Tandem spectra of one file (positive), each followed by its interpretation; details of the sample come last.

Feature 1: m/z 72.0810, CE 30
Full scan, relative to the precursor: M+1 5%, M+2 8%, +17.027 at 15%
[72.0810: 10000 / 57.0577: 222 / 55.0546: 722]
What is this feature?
The ion is C4H10N+. Possibly formed in the source. Observed at 571 s.
Peaks:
- 55.0546 C4H7+ (NH3 lost)
- 72.0810 C4H10N+ precursor

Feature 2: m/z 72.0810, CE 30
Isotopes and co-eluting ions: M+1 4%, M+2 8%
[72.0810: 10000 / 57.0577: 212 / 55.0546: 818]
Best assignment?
The ion is C4H10N+. Observed at 575 s.
Peaks:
- 55.0546 C4H7+ (NH3 lost)
- 72.0810 C4H10N+ precursor

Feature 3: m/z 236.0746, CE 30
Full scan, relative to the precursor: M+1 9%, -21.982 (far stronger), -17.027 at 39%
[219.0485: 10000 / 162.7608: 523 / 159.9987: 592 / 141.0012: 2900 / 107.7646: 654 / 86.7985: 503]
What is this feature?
The ion is C12H14NO2S+. Observed at 577 s.
Peaks:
- 141.0012 C6H5O2S+ (C6H9N lost)
- 219.0485 C12H11O2S+ (NH3 lost)

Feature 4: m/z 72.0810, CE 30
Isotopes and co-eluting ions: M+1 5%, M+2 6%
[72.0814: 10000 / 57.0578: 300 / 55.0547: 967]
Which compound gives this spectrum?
The ion is C4H10N+. Observed at 585 s.
Peaks:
- 55.0547 C4H7+ (NH3 lost)
- 72.0814 C4H10N+ precursor

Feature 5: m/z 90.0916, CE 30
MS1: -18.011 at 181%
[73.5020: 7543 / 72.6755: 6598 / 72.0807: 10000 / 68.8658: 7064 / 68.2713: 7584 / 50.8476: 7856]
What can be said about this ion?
The ion is C4H12NO+. A better scan would help confirm this. Observed at 580 s.

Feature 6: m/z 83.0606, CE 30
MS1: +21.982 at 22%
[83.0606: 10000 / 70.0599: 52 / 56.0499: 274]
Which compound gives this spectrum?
[M+H]+ of C4H6N2; best candidate, uncertain: Fomepizole, Cc1cn[nH]c1. Observed at 585 s.
Candidates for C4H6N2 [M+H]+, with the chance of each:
- Fomepizole, Cc1cn[nH]c1 0.65
- 4-methylimidazole, Cc1cnc[nH]1 0.09
- something else 0.26
Peaks:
- 56.0499 C3H6N+ (HCN lost)
- 83.0606 C4H7N2+ precursor

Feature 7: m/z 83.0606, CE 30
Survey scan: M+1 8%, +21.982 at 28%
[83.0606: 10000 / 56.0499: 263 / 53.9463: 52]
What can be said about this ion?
Ion C4H7N2+, likely [M+H]+ of C4H6N2; structure open. A better scan would help confirm this. Observed at 573 s.
Candidates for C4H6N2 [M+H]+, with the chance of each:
- Fomepizole, Cc1cn[nH]c1 0.29
- 2-Methylimidazole, Cc1ncc[nH]1 0.09
- 1-Methylimidazole, Cn1ccnc1 0.07
- something else 0.55
Peaks:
- 56.0499 C3H6N+ (HCN lost)
- 83.0606 C4H7N2+ precursor

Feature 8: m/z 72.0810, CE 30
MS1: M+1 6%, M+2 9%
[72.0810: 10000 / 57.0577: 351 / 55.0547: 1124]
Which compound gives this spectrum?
The ion is C4H10N+. Possibly formed in the source. Observed at 557 s.
Peaks:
- 55.0547 C4H7+ (NH3 lost)
- 72.0810 C4H10N+ precursor

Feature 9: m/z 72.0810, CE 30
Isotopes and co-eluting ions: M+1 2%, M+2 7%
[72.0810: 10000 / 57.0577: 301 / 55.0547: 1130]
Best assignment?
The ion is C4H10N+. Possibly formed in the source. Observed at 561 s.
Peaks:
- 55.0547 C4H7+ (NH3 lost)
- 72.0810 C4H10N+ precursor

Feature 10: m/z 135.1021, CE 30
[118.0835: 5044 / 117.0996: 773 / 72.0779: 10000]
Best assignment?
Best ion formula, uncertain: C6H15O3+. Some main peaks are unassigned, so the spectrum may be mixed. The spectrum may be mixed. Observed at 583 s.

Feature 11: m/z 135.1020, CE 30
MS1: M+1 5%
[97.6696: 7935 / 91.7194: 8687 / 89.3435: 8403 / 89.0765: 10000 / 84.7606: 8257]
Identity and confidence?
The ion is C6H15O3+. A better scan would help confirm this. Some main peaks are unassigned, so the spectrum may be mixed. Observed at 566 s.

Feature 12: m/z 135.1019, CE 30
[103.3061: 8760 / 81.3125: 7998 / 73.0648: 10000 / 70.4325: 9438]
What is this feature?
The ion is C6H15O3+. A better scan would help confirm this. Some main peaks are unassigned, so the spectrum may be mixed. Observed at 578 s.

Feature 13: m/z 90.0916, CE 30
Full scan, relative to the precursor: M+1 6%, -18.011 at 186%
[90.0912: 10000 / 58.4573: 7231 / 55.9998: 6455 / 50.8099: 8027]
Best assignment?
The ion is C4H12NO+. A better scan would help confirm this. Some main peaks are unassigned, so the spectrum may be mixed. Observed at 575 s.

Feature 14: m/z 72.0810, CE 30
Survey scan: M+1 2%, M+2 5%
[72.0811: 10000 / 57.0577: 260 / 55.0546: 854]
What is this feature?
The ion is C4H10N+. Observed at 581 s.
Peaks:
- 55.0546 C4H7+ (NH3 lost)
- 72.0811 C4H10N+ precursor

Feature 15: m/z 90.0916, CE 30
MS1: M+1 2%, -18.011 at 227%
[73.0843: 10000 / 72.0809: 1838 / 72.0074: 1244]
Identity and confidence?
Ion C4H12NO+, likely [M+H]+ of C4H11NO; structure open. Some main peaks are unassigned, so the spectrum may be mixed. Observed at 562 s.

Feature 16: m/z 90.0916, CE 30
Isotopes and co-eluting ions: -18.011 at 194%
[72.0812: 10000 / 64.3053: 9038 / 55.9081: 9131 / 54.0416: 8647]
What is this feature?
Ion C4H12NO+, likely [M+H]+ of C4H11NO; structure open. Some main peaks are unassigned, so the spectrum may be mixed. Observed at 559 s.

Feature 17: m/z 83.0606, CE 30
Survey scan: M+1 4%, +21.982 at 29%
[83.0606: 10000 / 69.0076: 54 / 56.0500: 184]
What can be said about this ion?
Ion C4H7N2+, likely [M+H]+ of C4H6N2; structure open. A better scan would help confirm this. Observed at 562 s.
Candidates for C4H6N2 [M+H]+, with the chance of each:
- Fomepizole, Cc1cn[nH]c1 0.31
- 4-methylimidazole, Cc1cnc[nH]1 0.05
- N-methylpyrazole, Cn1cccn1 0.03
- 5-methyl-1H-pyrazole, Cc1ccn[nH]1 0.03
- 1-Methylimidazole, Cn1ccnc1 0.03
- something else 0.55
Peaks:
- 56.0500 C3H6N+ (HCN lost)
- 83.0606 C4H7N2+ precursor

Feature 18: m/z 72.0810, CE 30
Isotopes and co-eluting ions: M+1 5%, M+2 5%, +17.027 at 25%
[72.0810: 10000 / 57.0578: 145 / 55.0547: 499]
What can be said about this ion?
The ion is C4H10N+. Observed at 568 s.
Peaks:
- 55.0547 C4H7+ (NH3 lost)
- 72.0810 C4H10N+ precursor

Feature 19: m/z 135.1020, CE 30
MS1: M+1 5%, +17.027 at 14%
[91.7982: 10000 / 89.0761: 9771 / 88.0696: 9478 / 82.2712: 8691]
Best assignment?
The ion is C6H15O3+. A better scan would help confirm this. Some main peaks are unassigned, so the spectrum may be mixed. Observed at 560 s.

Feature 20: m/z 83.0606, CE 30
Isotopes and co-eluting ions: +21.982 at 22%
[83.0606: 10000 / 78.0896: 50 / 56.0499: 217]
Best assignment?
Ion C4H7N2+, likely [M+H]+ of C4H6N2; structure open. Likely class: Azoles. A better scan would help confirm this. Observed at 566 s.
Candidates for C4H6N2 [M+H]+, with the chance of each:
- Fomepizole, Cc1cn[nH]c1 0.47
- 4-methylimidazole, Cc1cnc[nH]1 0.05
- N-methylpyrazole, Cn1cccn1 0.03
- something else 0.45
Peaks:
- 56.0499 C3H6N+ (HCN lost)
- 83.0606 C4H7N2+ precursor

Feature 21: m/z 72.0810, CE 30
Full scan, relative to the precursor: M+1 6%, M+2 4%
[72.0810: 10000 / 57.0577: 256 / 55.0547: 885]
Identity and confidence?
The ion is C4H10N+. Observed at 578 s.
Peaks:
- 55.0547 C4H7+ (NH3 lost)
- 72.0810 C4H10N+ precursor

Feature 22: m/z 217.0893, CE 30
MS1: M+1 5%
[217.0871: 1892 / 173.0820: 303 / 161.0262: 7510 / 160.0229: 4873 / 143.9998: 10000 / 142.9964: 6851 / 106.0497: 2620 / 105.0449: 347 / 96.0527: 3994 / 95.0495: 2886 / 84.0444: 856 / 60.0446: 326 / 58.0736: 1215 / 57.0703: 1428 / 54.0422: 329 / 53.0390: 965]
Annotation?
Reads as magnesium adduct ion (MgC4H16N3O4Na+). Observed at 573 s.

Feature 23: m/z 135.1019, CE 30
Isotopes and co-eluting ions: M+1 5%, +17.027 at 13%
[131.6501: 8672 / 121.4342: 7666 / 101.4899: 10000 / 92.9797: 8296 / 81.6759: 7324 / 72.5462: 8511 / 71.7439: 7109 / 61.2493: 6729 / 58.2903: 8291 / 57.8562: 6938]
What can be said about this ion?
The ion is C6H15O3+. A better scan would help confirm this. Some main peaks are unassigned, so the spectrum may be mixed. Observed at 570 s.

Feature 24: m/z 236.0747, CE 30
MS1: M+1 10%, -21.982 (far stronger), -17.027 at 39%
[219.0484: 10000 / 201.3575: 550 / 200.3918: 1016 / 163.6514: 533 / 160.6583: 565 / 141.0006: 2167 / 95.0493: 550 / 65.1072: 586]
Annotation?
[M+NH4]+ of C12H10O2S: Diphenylsulfone, O=S(=O)(c1ccccc1)c1ccccc1. Likely class: Benzene and substituted derivatives. Observed at 582 s.
Candidates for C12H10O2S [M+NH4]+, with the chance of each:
- Diphenylsulfone, O=S(=O)(c1ccccc1)c1ccccc1 0.95
- something else 0.05
Peaks:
- 95.0493 C6H7O+ (C6H7NOS lost)
- 141.0006 C6H5O2S+ (*S(=O)(=O)c1ccccc1)
- 219.0484 C12H11O2S+ (NH3 lost)

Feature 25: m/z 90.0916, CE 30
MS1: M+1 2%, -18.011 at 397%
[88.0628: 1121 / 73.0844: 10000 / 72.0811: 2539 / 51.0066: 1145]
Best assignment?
Ion C4H12NO+, likely [M+H]+ of C4H11NO; structure open. Some main peaks are unassigned, so the spectrum may be mixed. Observed at 566 s.

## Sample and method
Species: Homo sapiens
Instrument: Thermo Q Exactive Plus Orbitrap
Time: time point 20
Material: jejunum lumen supernatant
Method: HILIC, positive mode
This injection: factor: Time point 20
Data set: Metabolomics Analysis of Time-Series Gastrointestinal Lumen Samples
